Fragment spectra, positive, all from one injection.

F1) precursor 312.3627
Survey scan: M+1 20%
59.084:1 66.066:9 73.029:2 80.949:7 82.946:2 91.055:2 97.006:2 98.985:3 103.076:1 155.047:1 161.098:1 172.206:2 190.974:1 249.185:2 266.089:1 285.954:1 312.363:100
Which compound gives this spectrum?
Fragments with one fitting formula: 172.206 C11H26N+, 103.076 C5H11O2+, 91.055 C7H7+, 73.029 C3H5O2+. Commonly read as 91.055 (benzyl or tropylium), though other structures fit. No confident formula. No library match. Eluted at 90 s. Collision energy 27.5.

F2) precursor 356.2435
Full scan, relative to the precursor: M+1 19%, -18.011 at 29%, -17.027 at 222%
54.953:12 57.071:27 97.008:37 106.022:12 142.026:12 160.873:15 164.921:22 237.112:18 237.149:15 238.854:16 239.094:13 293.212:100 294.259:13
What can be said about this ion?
Best ion formula, uncertain: C19H34NO5+. Eluted at 90 s. Collision energy 27.5.

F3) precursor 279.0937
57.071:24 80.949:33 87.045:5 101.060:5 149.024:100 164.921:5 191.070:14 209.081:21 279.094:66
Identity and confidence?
Best ion formula, uncertain: C18H16OP+. Some main peaks are unassigned, so the spectrum may be mixed. The spectrum may be mixed. Eluted at 90 s. Collision energy 27.5.

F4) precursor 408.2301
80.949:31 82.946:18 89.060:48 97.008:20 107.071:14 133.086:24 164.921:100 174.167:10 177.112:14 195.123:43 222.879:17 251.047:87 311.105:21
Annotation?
Fragments with one fitting formula: 133.086 C6H13O3+, 107.071 C4H11O3+, 89.060 C4H9O2+. Commonly read as 133.086 (polyethylene glycol unit), 89.060 (polyethylene glycol unit), though other structures fit. No confident formula. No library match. The spectrum may be mixed. Eluted at 90 s. Collision energy 27.5.

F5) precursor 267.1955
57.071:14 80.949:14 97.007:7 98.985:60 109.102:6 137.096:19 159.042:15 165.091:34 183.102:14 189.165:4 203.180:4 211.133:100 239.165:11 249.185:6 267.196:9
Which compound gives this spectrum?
Likely formula C16H26O3 ([M+H]+, ion C16H27O3+). The spectrum may be mixed. Eluted at 91 s. Collision energy 27.5.
Peak formulas, by exact mass: 57.071 = C4H9+ | 109.102 = C8H13+ | 137.096 = C9H13O+ | 165.091 = C10H13O2+ | 183.102 = C10H15O3+ | 189.165 = C14H21+ | 203.180 = C15H23+ | 211.133 = C12H19O3+ | 239.165 = C14H23O3+ | 249.185 = C16H25O2+ | 267.196 = C16H27O3+ precursor

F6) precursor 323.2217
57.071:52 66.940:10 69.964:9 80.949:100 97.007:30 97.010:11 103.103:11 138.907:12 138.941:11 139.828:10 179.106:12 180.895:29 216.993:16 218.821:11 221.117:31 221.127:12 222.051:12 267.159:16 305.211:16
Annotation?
Best ion formula, uncertain: C19H31O4+. A better scan would help confirm this. Some main peaks are unassigned, so the spectrum may be mixed. The spectrum may be mixed. Eluted at 91 s. Collision energy 27.5.

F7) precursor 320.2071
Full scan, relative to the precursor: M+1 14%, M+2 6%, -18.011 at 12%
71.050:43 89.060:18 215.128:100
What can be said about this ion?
[M+NH4]+ of C15H26O6, probably Tributyrin (C4:0), CCCC(=O)OCC(COC(=O)CCC)OC(=O)CCC. Eluted at 92 s. Collision energy 27.5.
Peak formulas, by exact mass: 71.050 = C4H7O+ | 89.060 = C4H9O2+ | 215.128 = C11H19O4+
Structure candidates for C15H26O6 [M+NH4]+, most likely first: Tributyrin (C4:0), CCCC(=O)OCC(COC(=O)CCC)OC(=O)CCC (0.80) | 2,3-bis(2-methylpropanoyloxy)propyl 2-methylpropanoate, CC(C)C(=O)OCC(COC(=O)C(C)C)OC(=O)C(C)C (0.04) | something else (0.16)

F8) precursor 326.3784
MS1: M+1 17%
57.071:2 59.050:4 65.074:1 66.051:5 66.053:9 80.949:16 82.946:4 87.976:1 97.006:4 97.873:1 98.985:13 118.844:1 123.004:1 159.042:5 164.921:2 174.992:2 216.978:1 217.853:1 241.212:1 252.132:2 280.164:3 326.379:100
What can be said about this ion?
Fragments with one fitting formula: 59.050 C3H7O+, 57.071 C4H9+. No confident formula. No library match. Eluted at 93 s. Collision energy 27.5.

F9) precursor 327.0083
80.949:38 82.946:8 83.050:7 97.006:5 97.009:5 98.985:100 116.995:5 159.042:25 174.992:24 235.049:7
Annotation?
Best ion formula, uncertain: C9H19Cl3O4P+. The spectrum may be mixed. Eluted at 93 s. Collision energy 27.5.

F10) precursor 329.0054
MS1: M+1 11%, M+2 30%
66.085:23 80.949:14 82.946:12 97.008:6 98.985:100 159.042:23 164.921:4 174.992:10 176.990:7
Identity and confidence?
Best ion formula, uncertain: C9H19Cl3O4P+. What was isolated is the M+2 isotope of that ion. Eluted at 93 s. Collision energy 27.5.

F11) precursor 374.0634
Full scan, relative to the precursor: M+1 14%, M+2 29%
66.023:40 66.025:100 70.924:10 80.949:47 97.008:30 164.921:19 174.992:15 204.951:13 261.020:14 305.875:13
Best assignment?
Reads as inorganic or metal-containing ion. A better scan would help confirm this. Eluted at 94 s. Collision energy 27.5.

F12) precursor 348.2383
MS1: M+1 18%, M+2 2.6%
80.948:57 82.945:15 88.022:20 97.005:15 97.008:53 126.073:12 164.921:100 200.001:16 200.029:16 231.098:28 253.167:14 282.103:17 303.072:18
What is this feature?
Best ion formula, uncertain: C17H34NO6+. This spectrum alone may not be enough to confirm it. Some main peaks are unassigned, so the spectrum may be mixed. Eluted at 95 s. Collision energy 27.5.

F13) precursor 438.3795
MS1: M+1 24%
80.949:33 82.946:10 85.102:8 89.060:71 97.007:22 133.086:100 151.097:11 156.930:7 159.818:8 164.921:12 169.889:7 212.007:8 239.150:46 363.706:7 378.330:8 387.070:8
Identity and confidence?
Likely formula C23H48O6 ([M+NH4]+, ion C23H52NO6+). Eluted at 95 s. Collision energy 27.5.
Peak formulas, by exact mass: 85.102 = C6H13+ | 151.097 = C6H15O4+ | 239.150 = C10H23O6+
Structure candidates for C23H48O6 [M+NH4]+, most likely first: 2-[2-[2-[2-(2-tridecoxyethoxy)ethoxy]ethoxy]ethoxy]ethanol, CCCCCCCCCCCCCOCCOCCOCCOCCOCCO (0.14) | CCCCCCCCCCCC(C)OCCOCCOCCOCCOCCO (in silico) (0.08) | something else (0.78)

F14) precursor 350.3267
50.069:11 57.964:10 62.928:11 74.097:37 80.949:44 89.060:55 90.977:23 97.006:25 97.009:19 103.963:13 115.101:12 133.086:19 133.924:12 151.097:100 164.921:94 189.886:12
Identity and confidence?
Best ion formula, uncertain: C19H44NO4+. Some main peaks are unassigned, so the spectrum may be mixed. The spectrum may be mixed. Eluted at 96 s. Collision energy 27.5.

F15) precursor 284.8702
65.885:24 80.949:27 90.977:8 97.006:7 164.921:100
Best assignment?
Reads as inorganic or metal-containing ion. The spectrum may be mixed. Eluted at 97 s. Collision energy 27.5.

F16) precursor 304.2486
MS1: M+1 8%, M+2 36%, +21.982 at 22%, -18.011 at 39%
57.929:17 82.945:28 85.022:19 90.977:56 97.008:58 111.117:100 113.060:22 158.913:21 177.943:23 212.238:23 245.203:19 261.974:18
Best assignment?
The ion is C16H34NO4+. A better scan would help confirm this. Some main peaks are unassigned, so the spectrum may be mixed. Eluted at 97 s. Collision energy 27.5.

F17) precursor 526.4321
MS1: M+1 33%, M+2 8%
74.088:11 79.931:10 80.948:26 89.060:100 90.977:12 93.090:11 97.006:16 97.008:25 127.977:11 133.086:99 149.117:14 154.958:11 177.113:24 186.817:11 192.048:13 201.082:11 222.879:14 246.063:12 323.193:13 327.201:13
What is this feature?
Likely formula C27H56O8 ([M+NH4]+, ion C27H60NO8+). Eluted at 99 s. Collision energy 27.5.
Peak formulas, by exact mass: 149.117 = C7H17O3+ | 327.201 = C14H31O8+
Structure candidates for C27H56O8 [M+NH4]+, most likely first: CCCCCCCCCCCCCOCCOCCOCCOCCOCCOCCOCCO (0.44) | CC(C)CCCCCCCCCCOCCOCCOCCOCCOCCOCCOCCO (0.08) | something else (0.48)

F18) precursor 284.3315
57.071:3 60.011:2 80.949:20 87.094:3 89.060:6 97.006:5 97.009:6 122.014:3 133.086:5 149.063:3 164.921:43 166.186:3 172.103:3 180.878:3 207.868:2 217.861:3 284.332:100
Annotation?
Fragments with one fitting formula: 57.071 C4H9+. No confident formula. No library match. The spectrum may be mixed. Eluted at 99 s. Collision energy 27.5.

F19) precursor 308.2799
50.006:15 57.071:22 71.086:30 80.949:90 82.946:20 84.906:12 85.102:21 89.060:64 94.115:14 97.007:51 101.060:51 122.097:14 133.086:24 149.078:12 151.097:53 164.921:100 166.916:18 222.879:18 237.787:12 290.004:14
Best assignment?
Likely formula C16H34O4 ([M+NH4]+, ion C16H38NO4+). Some main peaks are unassigned, so the spectrum may be mixed. The spectrum may be mixed. Eluted at 99 s. Collision energy 27.5.

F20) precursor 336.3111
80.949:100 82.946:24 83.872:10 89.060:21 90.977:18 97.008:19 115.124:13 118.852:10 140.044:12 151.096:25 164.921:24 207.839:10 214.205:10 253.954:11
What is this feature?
Best ion formula, uncertain: C18H42NO4+. A better scan would help confirm this. Some main peaks are unassigned, so the spectrum may be mixed. The spectrum may be mixed. Eluted at 99 s. Collision energy 27.5.

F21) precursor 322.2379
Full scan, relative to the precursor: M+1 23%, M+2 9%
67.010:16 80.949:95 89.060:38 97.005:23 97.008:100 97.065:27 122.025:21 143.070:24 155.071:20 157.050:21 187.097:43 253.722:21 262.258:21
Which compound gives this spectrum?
Best ion formula, uncertain: C19H32NO3+. A better scan would help confirm this. Some main peaks are unassigned, so the spectrum may be mixed. Eluted at 100 s. Collision energy 27.5.

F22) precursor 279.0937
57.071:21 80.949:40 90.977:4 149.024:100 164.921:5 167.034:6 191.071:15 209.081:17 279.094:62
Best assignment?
Best ion formula, uncertain: C18H16OP+. Some main peaks are unassigned, so the spectrum may be mixed. The spectrum may be mixed. Eluted at 101 s. Collision energy 27.5.

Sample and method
Organism: Homo sapiens
Instrument: Thermo Q Exactive Orbitrap
Preparation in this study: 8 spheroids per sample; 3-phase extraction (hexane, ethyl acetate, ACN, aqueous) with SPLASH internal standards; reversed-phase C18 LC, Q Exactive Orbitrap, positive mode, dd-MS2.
Extract: hexane phase
Time: day 19
Treatment: adipogenic differentiation cocktail
Material: Adipocyte spheroids
Strain: TERT-hWA
Method: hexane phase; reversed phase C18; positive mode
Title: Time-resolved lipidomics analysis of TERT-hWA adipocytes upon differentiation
